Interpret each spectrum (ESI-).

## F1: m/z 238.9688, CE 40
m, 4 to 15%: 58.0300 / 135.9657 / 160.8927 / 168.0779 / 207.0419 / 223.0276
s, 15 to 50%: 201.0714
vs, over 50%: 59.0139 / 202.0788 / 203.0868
Formula: undetermined. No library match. The spectrum may be mixed. Elutes at 310 s.

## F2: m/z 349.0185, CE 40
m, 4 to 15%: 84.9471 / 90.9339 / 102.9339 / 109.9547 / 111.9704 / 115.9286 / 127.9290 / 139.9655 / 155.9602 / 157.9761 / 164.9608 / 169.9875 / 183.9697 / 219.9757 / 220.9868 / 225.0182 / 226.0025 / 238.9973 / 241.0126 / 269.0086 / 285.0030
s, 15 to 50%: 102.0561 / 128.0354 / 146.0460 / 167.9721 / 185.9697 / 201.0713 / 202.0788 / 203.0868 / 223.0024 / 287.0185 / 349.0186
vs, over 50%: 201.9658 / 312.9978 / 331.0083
Precursor loses H2O to 331.0083, 2 H2O to 312.9978. By mass alone: 146.0460 C5H8NO4-, 128.0354 C5H6NO3-, 102.0561 C4H8NO2-. Formula: undetermined. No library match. Elutes at 319 s.

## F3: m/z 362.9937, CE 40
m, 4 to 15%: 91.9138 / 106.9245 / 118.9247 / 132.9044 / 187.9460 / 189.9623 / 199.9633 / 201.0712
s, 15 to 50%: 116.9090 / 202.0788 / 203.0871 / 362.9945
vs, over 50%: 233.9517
Likely inorganic or metal-containing ion. Elutes at 311 s.

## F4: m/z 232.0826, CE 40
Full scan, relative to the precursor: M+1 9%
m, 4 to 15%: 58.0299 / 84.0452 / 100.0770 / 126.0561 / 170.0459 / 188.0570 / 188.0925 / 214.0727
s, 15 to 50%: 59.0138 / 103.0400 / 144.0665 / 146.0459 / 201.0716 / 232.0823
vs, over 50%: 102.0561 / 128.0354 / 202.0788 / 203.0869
Likely formula C9H15NO6 ([M-H]-, ion C9H14NO6-). Elutes at 318 s.
Structure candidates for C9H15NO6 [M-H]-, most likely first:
14% 2-(4-hydroxybutanoylamino)pentanedioic acid, O=C(O)CCC(NC(=O)CCCO)C(=O)O
10% 2-(propoxycarbonylamino)pentanedioic acid, CCCOC(=O)NC(CCC(=O)O)C(=O)O
9% 2-(3-hydroxybutanoylamino)pentanedioic acid, CC(O)CC(=O)NC(CCC(=O)O)C(=O)O (in silico)
7% 2-(2-methoxypropanoylamino)pentanedioic acid, COC(C)C(=O)NC(CCC(=O)O)C(=O)O
5% 2-(3-methoxypropanoylamino)pentanedioic acid, COCCC(=O)NC(CCC(=O)O)C(=O)O
55% not listed
Peak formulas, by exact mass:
m/z 232.0823 C9H14NO6- (precursor)
m/z 214.0727 C9H12NO5- (loss of H2O)
m/z 188.0925 C8H14NO4- (loss of CO2)
m/z 188.0570 C7H10NO5- (loss of C2H4O)
m/z 170.0459 C7H8NO4- (loss of C2H6O2)
m/z 146.0459 C5H8NO4- (loss of C4H6O2)
m/z 144.0665 C6H10NO3- (loss of C3H4O3)
m/z 128.0354 C5H6NO3- (loss of C4H8O3)
m/z 126.0561 C6H8NO2- (loss of C3H6O4)
m/z 103.0400 C4H7O3- (loss of C5H7NO3)
m/z 102.0561 C4H8NO2- (loss of C5H6O4)
m/z 100.0770 C5H10NO- (loss of C4H4O5)
m/z 84.0452 C4H6NO- (loss of C5H8O5)
m/z 59.0138 C2H3O2- (loss of C7H11NO4)
m/z 58.0299 C2H4NO- (loss of C7H10O5)

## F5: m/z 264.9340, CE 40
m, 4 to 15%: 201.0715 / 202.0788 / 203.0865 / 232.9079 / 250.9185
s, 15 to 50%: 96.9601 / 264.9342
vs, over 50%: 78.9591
Likely inorganic or metal-containing ion. Elutes at 318 s.

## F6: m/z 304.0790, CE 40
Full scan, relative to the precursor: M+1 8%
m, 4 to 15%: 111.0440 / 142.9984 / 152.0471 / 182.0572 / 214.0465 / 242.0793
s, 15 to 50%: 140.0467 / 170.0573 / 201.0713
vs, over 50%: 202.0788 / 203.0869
By mass alone: 170.0573 C6H8N3O3-, 152.0471 C6H6N3O2-, 140.0467 C5H6N3O2-. Formula: undetermined. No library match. Elutes at 315 s.

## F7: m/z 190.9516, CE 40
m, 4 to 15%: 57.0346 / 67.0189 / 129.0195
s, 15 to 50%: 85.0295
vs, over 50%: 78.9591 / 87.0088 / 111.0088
Formula: undetermined. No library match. The spectrum may be mixed. Elutes at 318 s.

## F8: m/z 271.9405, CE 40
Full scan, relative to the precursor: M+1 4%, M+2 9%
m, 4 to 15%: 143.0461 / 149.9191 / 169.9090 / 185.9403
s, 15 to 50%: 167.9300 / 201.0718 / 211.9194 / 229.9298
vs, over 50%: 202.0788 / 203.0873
Precursor loses C2H2O to 229.9298, C2H4O2 to 211.9194. Formula: undetermined. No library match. Elutes at 310 s.

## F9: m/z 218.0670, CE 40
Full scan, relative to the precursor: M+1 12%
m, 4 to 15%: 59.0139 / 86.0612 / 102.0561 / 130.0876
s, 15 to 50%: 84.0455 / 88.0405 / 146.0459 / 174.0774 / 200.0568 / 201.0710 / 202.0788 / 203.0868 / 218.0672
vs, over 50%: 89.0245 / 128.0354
[M-H]- of C8H13NO6; best candidate, uncertain: N-lactoylglutamic acid, CC(O)C(=O)NC(CCC(=O)O)C(=O)O. Elutes at 319 s.
Structure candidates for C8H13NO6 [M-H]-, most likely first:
52% N-lactoylglutamic acid, CC(O)C(=O)NC(CCC(=O)O)C(=O)O
14% 2-[(2-methoxyacetyl)amino]pentanedioic acid, COCC(=O)NC(CCC(=O)O)C(=O)O
34% not listed
Peak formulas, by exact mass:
m/z 218.0672 C8H12NO6- (precursor)
m/z 200.0568 C8H10NO5- (loss of H2O)
m/z 174.0774 C7H12NO4- (loss of CO2)
m/z 146.0459 C5H8NO4- (loss of C3H4O2)
m/z 130.0876 C6H12NO2- (loss of C2O4)
m/z 128.0354 C5H6NO3- (loss of C3H6O3)
m/z 102.0561 C4H8NO2- (loss of C4H4O4)
m/z 89.0245 C3H5O3- (loss of C5H7NO3)
m/z 88.0405 C3H6NO2- (loss of C5H6O4)
m/z 86.0612 C4H8NO- (loss of C4H4O5)
m/z 84.0455 C4H6NO- (loss of C4H6O5)
m/z 59.0139 C2H3O2- (loss of C6H9NO4)

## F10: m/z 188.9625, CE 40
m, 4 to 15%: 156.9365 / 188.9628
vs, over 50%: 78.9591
Tentative composition C2H6O6PS-. Elutes at 319 s.
Structure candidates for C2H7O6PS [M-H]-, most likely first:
18% methoxysulfonylmethylphosphonic acid, COS(=O)(=O)CP(=O)(O)O
6% COP(=O)(O)CS(=O)(=O)O (in silico)
76% not listed
Peak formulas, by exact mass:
m/z 188.9628 C2H6O6PS- (precursor)
m/z 156.9365 CH2O5PS- (loss of CH4O)
m/z 78.9591 O3P- (loss of C2H6O3S)

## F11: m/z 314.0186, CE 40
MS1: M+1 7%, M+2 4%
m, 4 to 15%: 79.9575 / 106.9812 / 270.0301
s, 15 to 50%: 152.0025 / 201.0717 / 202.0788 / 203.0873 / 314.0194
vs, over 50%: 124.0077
Likely calcium adduct ion: CaC10H12NO8-. Elutes at 317 s.

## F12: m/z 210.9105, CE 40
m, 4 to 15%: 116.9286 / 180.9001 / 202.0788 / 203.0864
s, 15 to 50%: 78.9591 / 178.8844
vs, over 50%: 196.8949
Likely inorganic or metal-containing ion. Elutes at 317 s.

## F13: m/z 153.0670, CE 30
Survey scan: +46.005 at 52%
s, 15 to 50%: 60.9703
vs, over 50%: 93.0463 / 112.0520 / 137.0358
Tentative composition C7H9N2O2-. Elutes at 312 s.
Peak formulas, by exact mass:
m/z 137.0358 C6H5N2O2- (loss of CH4)
m/z 93.0463 C5H5N2- (loss of C2H4O2)

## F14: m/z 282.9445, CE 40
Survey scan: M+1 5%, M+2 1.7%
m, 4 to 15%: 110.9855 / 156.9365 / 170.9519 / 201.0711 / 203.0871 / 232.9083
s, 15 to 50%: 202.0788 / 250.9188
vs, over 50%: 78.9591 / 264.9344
Likely inorganic or metal-containing ion. Elutes at 318 s.

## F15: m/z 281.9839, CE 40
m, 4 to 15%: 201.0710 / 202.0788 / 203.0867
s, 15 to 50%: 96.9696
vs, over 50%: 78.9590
Formula candidates: C8H9ClNO6S- 0.14. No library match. The spectrum may be mixed. Elutes at 319 s.

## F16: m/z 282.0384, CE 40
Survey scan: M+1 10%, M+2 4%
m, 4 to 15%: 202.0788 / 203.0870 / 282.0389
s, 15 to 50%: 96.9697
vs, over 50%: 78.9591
Tentative composition C8H13NO8P-. Elutes at 319 s.
Peak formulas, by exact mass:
m/z 282.0389 C8H13NO8P- (precursor)
m/z 96.9697 H2O4P- (loss of C8H11NO4)
m/z 78.9591 O3P-

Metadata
Instrument: Thermo Orbitrap Exploris 120
Run type: pooled QC
Run details: material: Colon; chromatography: HILIC; Premier ZHILIC column (2.1 × 100 mm, 1.7 μm)
Dataset: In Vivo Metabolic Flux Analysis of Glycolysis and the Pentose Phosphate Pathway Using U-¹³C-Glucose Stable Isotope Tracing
